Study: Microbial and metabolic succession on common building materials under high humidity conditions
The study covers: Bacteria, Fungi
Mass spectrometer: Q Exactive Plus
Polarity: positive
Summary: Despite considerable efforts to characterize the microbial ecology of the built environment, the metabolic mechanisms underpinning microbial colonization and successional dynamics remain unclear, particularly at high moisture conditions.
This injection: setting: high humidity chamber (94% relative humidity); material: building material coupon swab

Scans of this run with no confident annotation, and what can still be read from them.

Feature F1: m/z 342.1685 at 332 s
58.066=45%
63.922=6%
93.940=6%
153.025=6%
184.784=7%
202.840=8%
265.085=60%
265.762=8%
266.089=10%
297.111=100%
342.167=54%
Tentative formulas, best first: C20H24NO4+ (57% of fragment height). Assuming C20H24NO4+: assigned ions: 297.111 C18H17O4+, 265.085 C17H13O3+, 58.066 C3H8N+. Mass differences fit C2H7N to 297.111.

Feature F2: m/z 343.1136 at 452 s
66.073=6%
81.034=9% C5H5O+
98.984=11%
163.075=31% C10H11O2+
181.049=100% C9H9O4+
261.091=8%
281.080=10%
307.093=43%
325.102=63%
Best ion formula, uncertain: C17H20NaO6+. Confidence 0.74.
Candidates for C17H20O6 [M+Na]+, with the chance of each: COC(=O)C1C(=O)CC(C)(O)C(C(=O)OC)C1c1ccccc1: 25% | none of these: 75%

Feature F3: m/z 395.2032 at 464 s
79.010=6%
109.065=7% C7H9O+
119.049=29% C8H7O+
133.065=6% C9H9O+
137.059=75% C8H9O2+
138.062=10%
147.044=29% C9H7O2+
151.074=55% C9H11O2+
161.059=30% C10H9O2+
162.067=12% C10H10O2+•
163.075=28% C10H11O2+
175.075=15% C11H11O2+
179.070=8% C10H11O3+
187.076=9% C12H11O2+
189.091=35% C12H13O2+
205.087=7%
207.102=26% C12H15O3+
220.962=7%
302.958=7%
309.111=15%
311.127=12%
395.205=100% precursor
[M+Na]+ of C19H32O7; a weak lead is Megastigm-5-en-4-one 9-glucoside, CC1=C(CCC(C)OC2OC(CO)C(O)C(O)C2O)C(C)(C)CCC1=O or something close to it. Class: Fatty Acyls. This ion alone may not settle the call. Confidence 0.52.

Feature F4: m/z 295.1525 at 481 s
115.039=17% C5H7O3+
129.018=14% C5H5O4+
133.049=7% C5H9O4+
149.023=10% C8H5O3+
157.049=100% C7H9O4+
158.052=13%
215.126=20%
215.144=7% C15H19O+
231.138=8% C15H19O2+
259.154=9%
295.150=6% precursor
C16H23O5+; most likely C16H22O5 as [M+H]+. No structure assigned. Confidence 0.80.

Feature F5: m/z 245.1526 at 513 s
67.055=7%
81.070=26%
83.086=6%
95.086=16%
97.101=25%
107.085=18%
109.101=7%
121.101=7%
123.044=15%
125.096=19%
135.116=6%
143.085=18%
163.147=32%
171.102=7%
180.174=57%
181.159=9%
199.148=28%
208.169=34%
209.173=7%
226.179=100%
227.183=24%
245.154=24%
Best ion formula, uncertain: C16H21O2+.

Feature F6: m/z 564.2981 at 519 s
97.101=9% C7H13+
107.086=7% C8H11+
111.080=7% C7H11O+
125.096=29% C8H13O+
157.085=13% C8H13O3+
171.100=51% C9H15O3+
189.113=8%
213.112=24% C11H17O4+
227.127=100% C12H19O4+
245.138=31% C12H21O5+
250.945=6%
253.166=6%
359.169=11% C17H27O8+
397.222=11% C21H33O7+
415.231=40% C21H35O8+
434.016=6%
447.775=7%
Best ion formula, uncertain: C26H46NO12+. The call may need more than this one scan. Confidence 0.57.

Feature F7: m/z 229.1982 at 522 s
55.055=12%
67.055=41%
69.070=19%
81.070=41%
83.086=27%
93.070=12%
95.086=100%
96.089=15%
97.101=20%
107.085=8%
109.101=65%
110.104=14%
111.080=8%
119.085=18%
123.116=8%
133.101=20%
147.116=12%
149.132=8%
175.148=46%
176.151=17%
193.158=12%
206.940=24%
Ion formula C13H26NO2+; adduct and structure open. The selected precursor is its M+1 isotope peak. Confidence 0.98.

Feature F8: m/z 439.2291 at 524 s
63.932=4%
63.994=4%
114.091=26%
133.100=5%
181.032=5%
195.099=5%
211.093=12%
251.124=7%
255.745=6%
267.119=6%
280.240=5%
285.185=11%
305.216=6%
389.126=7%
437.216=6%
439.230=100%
Fragments with one fitting formula: 133.100 C10H13+, 114.091 C6H12NO+.

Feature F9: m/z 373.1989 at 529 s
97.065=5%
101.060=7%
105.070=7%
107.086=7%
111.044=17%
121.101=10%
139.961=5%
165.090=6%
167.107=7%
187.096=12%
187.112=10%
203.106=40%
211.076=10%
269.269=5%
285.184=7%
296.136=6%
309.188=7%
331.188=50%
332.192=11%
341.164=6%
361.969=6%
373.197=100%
Tentative formulas, best first: C22H29O5+ (67% of fragment height). Assuming C22H29O5+: peaks explained: 331.188 C20H27O4+, 285.184 C19H25O2+, 203.106 C13H15O2+, 187.112 C13H15O+, 187.096 C9H15O4+, 167.107 C10H15O2+, 165.090 C10H13O2+, 121.101 C9H13+, 111.044 C6H7O2+, 107.086 C8H11+, 105.070 C8H9+, 101.060 C5H9O2+, 97.065 C6H9O+. Mass differences fit C2H2O to 331.188.

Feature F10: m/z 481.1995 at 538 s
91.054=6% C7H7+
95.060=5%
105.034=48% C7H5O+
134.071=5%
137.060=13% C8H9O2+
213.088=6%
225.091=29% C15H13O2+
237.090=100% C16H13O2+
238.096=12%
239.107=22% C16H15O2+
251.105=42% C17H15O2+
271.096=7% C16H15O4+
297.111=8% C18H17O4+
325.119=7%
372.134=25% C24H20O4+•
375.158=33% C24H23O4+
455.213=7%
473.187=7%
478.493=7%
C31H29O5+; most likely C31H28O5 as [M+H]+. No structure assigned. Confidence 0.75.

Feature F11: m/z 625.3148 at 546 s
110.152=6%
110.956=5%
113.877=5%
185.095=7% C13H13O+
189.113=7%
211.094=100% C9H16NaO4+
227.128=38% C12H19O4+
249.112=7% C14H17O4+
300.014=7%
327.194=14%
437.213=97% C21H34NaO8+
559.161=7%
625.315=9% precursor
Best ion formula, uncertain: C30H50NaO12+.

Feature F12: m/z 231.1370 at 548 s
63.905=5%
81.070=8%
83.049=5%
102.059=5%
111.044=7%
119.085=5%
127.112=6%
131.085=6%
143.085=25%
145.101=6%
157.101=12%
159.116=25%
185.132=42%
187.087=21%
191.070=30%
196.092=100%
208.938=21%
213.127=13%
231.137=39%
Ion formula C15H19O2+; adduct and structure open. Some main peaks are unassigned, so the spectrum may be mixed.

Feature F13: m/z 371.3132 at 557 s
67.055=7% C5H7+
71.086=6% C5H11+
72.920=7%
81.071=9% C6H9+
93.070=35% C7H9+
95.049=8% C6H7O+
95.085=12% C7H11+
101.060=30% C5H9O2+
109.102=10% C8H13+
111.044=31% C6H7O2+
129.055=28% C6H9O3+
133.101=9% C10H13+
187.075=100%
188.079=10%
213.090=8%
237.869=8%
268.261=7%
269.152=12%
334.788=8%
340.019=7%
349.741=7%
362.811=7%
Ion formula C22H43O4+; adduct and structure open. A better scan would help confirm this. Confidence 0.92.

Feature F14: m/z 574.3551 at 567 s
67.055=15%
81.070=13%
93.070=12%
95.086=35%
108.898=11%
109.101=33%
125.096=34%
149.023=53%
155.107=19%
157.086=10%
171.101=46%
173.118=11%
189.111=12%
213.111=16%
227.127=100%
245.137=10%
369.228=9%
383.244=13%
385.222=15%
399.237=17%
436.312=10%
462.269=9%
Fragments with one fitting formula: 157.086 C8H13O3+, 155.107 C9H15O2+, 125.096 C8H13O+, 109.101 C8H13+, 95.086 C7H11+, 93.070 C7H9+, 81.070 C6H9+, 67.055 C5H7+.

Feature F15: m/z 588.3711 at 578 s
67.055=29% C5H7+
97.102=16% C7H13+
109.101=61% C8H13+
119.086=5% C9H11+
125.096=27% C8H13O+
137.096=5% C9H13O+
155.106=27% C9H15O2+
171.101=52% C9H15O3+
173.117=5% C9H17O3+
187.111=20% C13H15O+
189.112=20% C9H17O4+
211.149=5%
227.127=100% C12H19O4+
229.142=7% C12H21O4+
274.834=4%
315.193=41%
381.225=19% C21H33O6+
383.243=27% C21H35O6+
399.236=45% C21H35O7+
400.240=8%
455.760=5%
528.304=5%
Best ion formula, uncertain: C30H54NO10+.

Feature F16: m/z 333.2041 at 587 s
187.111=81% C13H15O+
188.115=16%
211.147=4% C16H19+
227.142=4% C16H19O+
253.194=5% C19H25+
269.189=12% C19H25O+
315.194=100% C20H27O3+
316.198=37%
317.205=4%
333.201=4%
Best ion formula, uncertain: C20H29O4+. Confidence 0.78.

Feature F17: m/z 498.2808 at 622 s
54.920=5%
57.071=6% C4H9+
67.055=6% C5H7+
79.881=7%
81.070=9% C6H9+
88.040=27% C3H6NO2+
89.060=7% C4H9O2+
90.024=5%
95.085=8% C7H11+
121.101=5% C9H13+
143.009=5%
144.093=6%
155.010=23% C3H8O5P+
180.928=6%
187.111=13% C13H15O+
313.272=100% C19H37O3+
491.040=7%
A weak lead: LPS 16:0, C22H44NO9P, [M+H]+. Confidence 0.56.

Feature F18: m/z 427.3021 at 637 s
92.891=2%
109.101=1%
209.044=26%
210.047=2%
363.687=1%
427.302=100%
Ion formula C22H44NaO6+; adduct and structure open. This ion alone may not settle the call.

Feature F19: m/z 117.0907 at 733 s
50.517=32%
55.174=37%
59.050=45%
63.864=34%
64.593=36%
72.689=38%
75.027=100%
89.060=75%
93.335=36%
C6H13O2+; most likely C6H12O2 as [M+H]+. No structure assigned. Some main peaks are unassigned, so the spectrum may be mixed.

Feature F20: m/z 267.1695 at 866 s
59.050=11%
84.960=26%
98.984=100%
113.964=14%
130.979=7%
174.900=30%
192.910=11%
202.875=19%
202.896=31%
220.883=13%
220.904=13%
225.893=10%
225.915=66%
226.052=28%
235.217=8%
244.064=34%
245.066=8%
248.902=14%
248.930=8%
C12H28O4P+; most likely C12H27O4P as [M+H]+. No structure assigned. Some main peaks are unassigned, so the spectrum may be mixed.
